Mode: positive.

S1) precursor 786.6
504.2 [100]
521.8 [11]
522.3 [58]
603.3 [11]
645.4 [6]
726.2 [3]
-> Ion formula probably C44H85NO8P+. A better scan would help confirm this. Retention time: 24.7 min.

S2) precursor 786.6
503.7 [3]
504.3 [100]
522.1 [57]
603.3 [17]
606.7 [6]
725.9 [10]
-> Ion formula probably C44H85NO8P+. A better scan would help confirm this. Retention time: 24.7 min.

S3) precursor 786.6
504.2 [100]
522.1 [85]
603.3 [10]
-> Ion formula probably C44H85NO8P+. A better scan would help confirm this. Retention time: 24.7 min.

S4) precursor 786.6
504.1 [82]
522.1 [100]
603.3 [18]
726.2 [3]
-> Ion formula probably C44H85NO8P+. A better scan would help confirm this. Retention time: 24.9 min.

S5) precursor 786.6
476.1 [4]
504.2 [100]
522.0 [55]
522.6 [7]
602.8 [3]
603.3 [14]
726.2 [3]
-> Ion formula probably C44H85NO8P+. Retention time: 24.9 min.

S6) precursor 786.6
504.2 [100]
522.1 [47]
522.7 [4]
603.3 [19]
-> Ion formula probably C44H85NO8P+. Retention time: 25.0 min.

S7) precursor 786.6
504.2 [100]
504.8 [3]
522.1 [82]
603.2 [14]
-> Ion formula probably C44H85NO8P+. Retention time: 25.0 min.

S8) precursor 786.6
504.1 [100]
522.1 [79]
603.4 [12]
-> Ion formula probably C44H85NO8P+. Retention time: 25.0 min.

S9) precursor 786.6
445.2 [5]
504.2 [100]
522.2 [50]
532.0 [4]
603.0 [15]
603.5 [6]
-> Ion formula probably C44H85NO8P+. Retention time: 25.1 min.

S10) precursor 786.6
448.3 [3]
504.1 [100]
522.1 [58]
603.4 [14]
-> Ion formula probably C44H85NO8P+. Retention time: 25.2 min.

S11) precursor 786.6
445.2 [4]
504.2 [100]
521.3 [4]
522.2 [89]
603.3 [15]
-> Ion formula probably C44H85NO8P+. Retention time: 25.2 min.

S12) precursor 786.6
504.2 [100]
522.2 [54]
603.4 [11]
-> Ion formula probably C44H85NO8P+. A better scan would help confirm this. Retention time: 25.3 min.

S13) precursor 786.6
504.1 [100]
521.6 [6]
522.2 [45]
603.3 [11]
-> Ion formula probably C44H85NO8P+. Retention time: 25.3 min.

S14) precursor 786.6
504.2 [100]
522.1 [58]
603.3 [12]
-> Ion formula probably C44H85NO8P+. Retention time: 25.4 min.

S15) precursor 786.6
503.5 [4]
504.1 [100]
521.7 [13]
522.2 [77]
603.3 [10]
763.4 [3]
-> Ion formula probably C44H85NO8P+. Retention time: 25.4 min.

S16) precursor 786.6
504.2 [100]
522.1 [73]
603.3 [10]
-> Ion formula probably C44H85NO8P+. Retention time: 25.5 min.

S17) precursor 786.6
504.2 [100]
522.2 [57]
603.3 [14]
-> Ion formula probably C44H85NO8P+. A better scan would help confirm this. Retention time: 25.5 min.

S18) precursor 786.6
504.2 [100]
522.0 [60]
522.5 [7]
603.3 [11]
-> Ion formula probably C44H85NO8P+. A better scan would help confirm this. Retention time: 25.5 min.

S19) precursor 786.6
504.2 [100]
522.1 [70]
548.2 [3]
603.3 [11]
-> Ion formula probably C44H85NO8P+. A better scan would help confirm this. Retention time: 25.5 min.

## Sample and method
Species: Homo sapiens
Preparation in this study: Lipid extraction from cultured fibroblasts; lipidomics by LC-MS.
Material: fibroblast cells
Treatment: human cytomegalovirus infection
Study: MetaboLights MTBLS652 - GNPS Infection-Induced Peroxisome Biogenesis Is a Metabolic Strategy for Herpesvirus Replication
Keywords: GNPS Metabolomics MetaboLights
